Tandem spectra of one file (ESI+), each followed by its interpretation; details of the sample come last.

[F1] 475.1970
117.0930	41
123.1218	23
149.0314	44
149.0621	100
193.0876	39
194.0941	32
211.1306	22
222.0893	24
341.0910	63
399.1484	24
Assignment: Best ion formula, uncertain: C25H31O9+. This ion alone may not settle the call. Much of the strong signal is not assigned to this ion. Observed at 307 s.

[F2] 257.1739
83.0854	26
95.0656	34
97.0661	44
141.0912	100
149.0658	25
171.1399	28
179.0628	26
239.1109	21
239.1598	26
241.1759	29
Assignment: Best ion formula, uncertain: C14H25O4+. Much of the strong signal is not assigned to this ion. Observed at 300 s.

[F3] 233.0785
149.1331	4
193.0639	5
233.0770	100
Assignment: Best ion formula, uncertain: C11H14NaO4+. This ion alone may not settle the call. Observed at 303 s.

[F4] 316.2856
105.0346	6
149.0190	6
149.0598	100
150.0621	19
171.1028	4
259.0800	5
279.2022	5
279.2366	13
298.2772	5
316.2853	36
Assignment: Best ion formula, uncertain: C18H38NO3+. This scan alone may not settle the call. Observed at 306 s.

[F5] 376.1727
105.0348	15	C7H5O+ benzoyl
149.0600	100	C9H9O2+
150.0616	14
187.1266	4
332.2076	4
Assignment: Likely Triethylene glycol dibenzoate, O=C(OCCOCCOCCOC(=O)c1ccccc1)c1ccccc1 (C20H22O6, [M+NH4]+). Likely class: Benzene and substituted derivatives. This scan alone may not settle the call. Confidence 0.90. Observed at 329 s.
Chance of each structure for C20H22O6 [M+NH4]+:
- Triethylene glycol dibenzoate, O=C(OCCOCCOCCOC(=O)c1ccccc1)c1ccccc1 0.90
- none of these 0.10

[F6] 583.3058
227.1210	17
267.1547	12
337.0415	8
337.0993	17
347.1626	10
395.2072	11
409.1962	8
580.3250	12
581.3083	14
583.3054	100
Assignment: The ion is C28H48NaO11+. This ion alone may not settle the call. Observed at 298 s.

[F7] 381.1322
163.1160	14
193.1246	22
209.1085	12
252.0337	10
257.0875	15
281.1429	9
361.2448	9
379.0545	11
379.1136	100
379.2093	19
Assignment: The ion is C20H22NaO6+. This ion alone may not settle the call. Observed at 323 s.

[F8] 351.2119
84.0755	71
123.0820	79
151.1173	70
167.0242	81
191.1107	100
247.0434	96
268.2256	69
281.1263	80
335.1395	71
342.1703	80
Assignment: Best ion formula, uncertain: C20H31O5+. This scan alone may not settle the call. Observed at 293 s.

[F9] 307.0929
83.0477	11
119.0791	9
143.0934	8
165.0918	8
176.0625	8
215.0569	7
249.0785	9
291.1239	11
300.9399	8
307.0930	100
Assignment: Best ion formula, uncertain: C17H16NaO4+. This ion alone may not settle the call. Observed at 302 s.

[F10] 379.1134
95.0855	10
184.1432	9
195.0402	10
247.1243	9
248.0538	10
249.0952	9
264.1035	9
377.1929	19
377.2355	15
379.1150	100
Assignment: Best ion formula, uncertain: C20H20NaO6+. This ion alone may not settle the call. Observed at 303 s.

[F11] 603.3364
171.1012	13	C9H15O3+
189.1104	12	C9H17O4+
227.1268	76	C12H19O4+
397.2219	46	C21H33O7+
398.2210	11
415.2304	100	C21H35O8+
416.2327	23
567.3124	26	C30H47O10+ (2 H2O lost)
585.3257	47	C30H49O11+ (H2O lost)
586.3209	14
Assignment: Best ion formula, uncertain: C30H51O12+. Observed at 315 s.

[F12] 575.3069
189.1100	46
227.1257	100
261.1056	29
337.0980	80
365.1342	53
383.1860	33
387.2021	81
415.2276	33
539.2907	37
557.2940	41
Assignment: The ion is C28H47O12+. This scan alone may not settle the call. Much of the strong signal is not assigned to this ion. Observed at 293 s.

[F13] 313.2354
95.0455	8
105.0344	24	C7H5O+
108.0734	8
111.0817	8	C7H11O+
137.1021	8
149.0596	72	C9H9O2+
277.2057	19
295.2238	100	C18H31O3+ (H2O lost)
296.2251	23
297.1831	9
Assignment: The ion is C18H33O4+. This scan alone may not settle the call. Confidence 0.97. Observed at 318 s.

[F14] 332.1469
97.1046	9
99.0791	10	C6H11O+
143.1049	8
149.0612	100	C9H9O2+
169.9704	7
173.1182	26	C9H17O3+
227.1257	10	C12H19O4+
259.1967	10
295.2344	8
315.2061	30
Assignment: Best ion formula, uncertain: C18H22NO5+. This scan alone may not settle the call. Confidence 0.90. Observed at 305 s.

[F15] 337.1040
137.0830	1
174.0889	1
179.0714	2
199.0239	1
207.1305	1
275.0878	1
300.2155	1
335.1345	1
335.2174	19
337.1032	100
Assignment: Best ion formula, uncertain: C18H18NaO5+. This ion alone may not settle the call. Observed at 322 s.

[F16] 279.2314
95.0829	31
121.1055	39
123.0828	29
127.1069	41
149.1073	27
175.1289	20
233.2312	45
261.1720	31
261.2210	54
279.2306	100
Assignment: Best ion formula, uncertain: C18H31O2+. Much of the strong signal is not assigned to this ion. Observed at 295 s.

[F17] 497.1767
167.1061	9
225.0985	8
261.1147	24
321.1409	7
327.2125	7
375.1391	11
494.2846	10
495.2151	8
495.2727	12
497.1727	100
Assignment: The ion is C25H30NaO9+. This scan alone may not settle the call. Observed at 309 s.

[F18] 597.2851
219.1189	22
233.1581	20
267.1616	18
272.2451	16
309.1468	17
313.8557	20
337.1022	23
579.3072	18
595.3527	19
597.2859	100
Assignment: Best ion formula, uncertain: C28H46NaO12+. This ion alone may not settle the call. Observed at 294 s.

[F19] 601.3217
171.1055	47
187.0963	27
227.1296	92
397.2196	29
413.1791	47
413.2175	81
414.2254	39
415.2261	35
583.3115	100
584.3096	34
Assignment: Candidate ion formulas, none certain: C31H45N4O8+ 0.19; C29H50N2O9P+ 0.10. Neutral losses: H2O to 583.3115. Observed at 307 s.

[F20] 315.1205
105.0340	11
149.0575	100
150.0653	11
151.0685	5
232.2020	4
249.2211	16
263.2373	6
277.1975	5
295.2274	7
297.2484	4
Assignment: The ion is C18H19O5+. This scan alone may not settle the call. Much of the strong signal is not assigned to this ion. Observed at 323 s.

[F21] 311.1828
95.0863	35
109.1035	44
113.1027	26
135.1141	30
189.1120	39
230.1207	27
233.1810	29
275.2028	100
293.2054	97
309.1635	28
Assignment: Best ion formula, uncertain: C17H27O5+. This scan alone may not settle the call. Much of the strong signal is not assigned to this ion. Observed at 293 s.

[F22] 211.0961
81.0085	7
105.0292	40
111.0739	7
121.1009	7	C9H13+ (C2H2O4 lost)
125.0239	9	C6H5O3+ (C5H10O lost)
149.0588	100	C9H9O2+ (C2H6O2 lost)
149.0871	8
162.1133	10
175.0994	7
183.1783	7
Assignment: Likely 2-(2-Hydroxyethoxy)ethyl benzoate, O=C(OCCOCCO)c1ccccc1 (C11H14O4, [M+H]+). Confidence 0.72. Observed at 301 s.
Chance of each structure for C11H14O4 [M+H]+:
- 2-(2-Hydroxyethoxy)ethyl benzoate, O=C(OCCOCCO)c1ccccc1 0.72
- none of these 0.28

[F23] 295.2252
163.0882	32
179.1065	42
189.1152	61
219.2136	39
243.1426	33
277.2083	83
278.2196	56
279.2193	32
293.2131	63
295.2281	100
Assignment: The ion is C18H31O3+. This scan alone may not settle the call. Much of the strong signal is not assigned to this ion. Observed at 320 s.

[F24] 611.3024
211.0964	6
295.1486	4
337.1048	3
401.2185	3
415.2362	3	C21H35O8+
423.1996	14
437.2199	6	C23H33O8+
593.3405	5
609.3277	7
611.3024	100	precursor
Assignment: Best ion formula, uncertain: C29H48NaO12+. Observed at 304 s.

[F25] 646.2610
149.0591	100	C9H9O2+
150.0528	7
281.2457	8
315.1208	66	C18H19O5+
316.1241	15
329.1707	7
331.1751	7	C16H27O7+
332.1494	19	C18H22NO5+
333.2031	5	C20H29O4+
337.1007	48
Assignment: Tentatively Diethylene glycol dibenzoate, O=C(OCCOCCOC(=O)c1ccccc1)c1ccccc1 (C18H18O5, [2M+NH4]+). This ion alone may not settle the call. Confidence 0.51. Observed at 328 s.

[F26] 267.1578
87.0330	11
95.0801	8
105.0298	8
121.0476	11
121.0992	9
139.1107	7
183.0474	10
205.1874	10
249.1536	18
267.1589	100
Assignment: Best ion formula, uncertain: C15H23O4+. This scan alone may not settle the call. Observed at 297 s.

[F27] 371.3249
183.1057	6
268.1461	3
268.1977	7
268.2610	100	C17H34NO+
269.2543	10
Assignment: The ion is C21H43N2O3+. This scan alone may not settle the call. Confidence 0.94. Observed at 312 s.

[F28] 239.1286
85.0976	12
105.0340	50	C7H5O+
108.8818	9
109.0633	10	C7H9O+
117.0871	8
163.0749	100	C10H11O2+ (C3H8O2 lost)
164.0846	23
165.1212	8
221.0993	8
223.1708	7
Assignment: C13H19O4+; most likely C13H18O4 as [M+H]+. No structure assigned. Likely class: Benzene and substituted derivatives. Confidence 0.84. Observed at 308 s.
Chance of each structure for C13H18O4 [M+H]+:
- 3-(3-hydroxypropoxy)propyl benzoate, O=C(OCCCOCCCO)c1ccccc1 0.17
- 1-(2-hydroxypropoxy)propan-2-yl benzoate, CC(O)COCC(C)OC(=O)c1ccccc1 0.09
- 1-(1-hydroxypropan-2-yloxy)propan-2-yl benzoate, CC(CO)OCC(C)OC(=O)c1ccccc1 0.07
- 2-(2-hydroxypropoxy)propyl benzoate, CC(O)COC(C)COC(=O)c1ccccc1 0.06
- none of these 0.61

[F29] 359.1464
105.0384	10
149.0590	100	C9H9O2+
150.0642	7
163.0756	10	C10H11O2+
Assignment: Likely Triethylene glycol dibenzoate, O=C(OCCOCCOCCOC(=O)c1ccccc1)c1ccccc1 (C20H22O6, [M+H]+). This scan alone may not settle the call. Confidence 0.77. Observed at 329 s.
Chance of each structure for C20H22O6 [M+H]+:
- Triethylene glycol dibenzoate, O=C(OCCOCCOCCOC(=O)c1ccccc1)c1ccccc1 0.77
- none of these 0.23

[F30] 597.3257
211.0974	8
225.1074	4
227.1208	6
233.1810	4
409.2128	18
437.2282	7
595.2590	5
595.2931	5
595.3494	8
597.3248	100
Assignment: Best ion formula, uncertain: C29H50NaO11+. This ion alone may not settle the call. Observed at 309 s.

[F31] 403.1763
90.0540	8
105.0350	9	C7H5O+
149.0199	11
149.0598	100	C9H9O2+
150.0634	10
171.1125	5
191.0777	5
193.0629	5	C14H9O+
215.0036	6
245.1334	7	C19H17+
Assignment: Best ion formula, uncertain: C22H27O7+. This scan alone may not settle the call. Confidence 0.72. Observed at 327 s.
Chance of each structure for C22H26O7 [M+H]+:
- 2-[2-[2-(2-benzoyloxyethoxy)ethoxy]ethoxy]ethyl benzoate, O=C(OCCOCCOCCOCCOC(=O)c1ccccc1)c1ccccc1 0.31
- none of these 0.69

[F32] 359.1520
105.0306	14
149.0523	8
163.0381	14	C9H7O3+
163.0760	100	C10H11O2+
164.0782	27
179.0659	12
187.0850	10
231.1258	8
275.1923	13
343.1614	7
Assignment: C20H23O6+; most likely C20H22O6 as [M+H]+. No structure assigned. This scan alone may not settle the call. Confidence 0.76. Observed at 305 s.

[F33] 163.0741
91.0525	21
105.0319	40	C7H5O+ (C3H6O lost)
163.0763	100	precursor
Assignment: The ion is C10H11O2+. This scan alone may not settle the call. Confidence 0.95. Observed at 324 s.
Chance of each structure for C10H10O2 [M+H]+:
- Allyl benzoate, C=CCOC(=O)c1ccccc1 0.22
- Benzoylacetone, CC(=O)CC(=O)c1ccccc1 0.15
- none of these 0.63

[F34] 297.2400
127.1067	9
135.1125	9
165.1273	11	C11H17O+
209.1362	10
233.2263	24	C17H29+ (CH2O2 + H2O lost)
261.2180	37
262.2267	10
279.1955	19
279.2296	100	C18H31O2+ (H2O lost)
280.2285	30
Assignment: Best ion formula, uncertain: C18H33O3+. Confidence 0.80. Observed at 296 s.

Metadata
Source: Homo sapiens
MS platform: maXis
Sample metadata: clinical group: deceased; extract: 80% methanol; treatment: decomposition of donor body outdoors; method: reverse phase C18, positive ESI, maXis II; material: skin swab
Data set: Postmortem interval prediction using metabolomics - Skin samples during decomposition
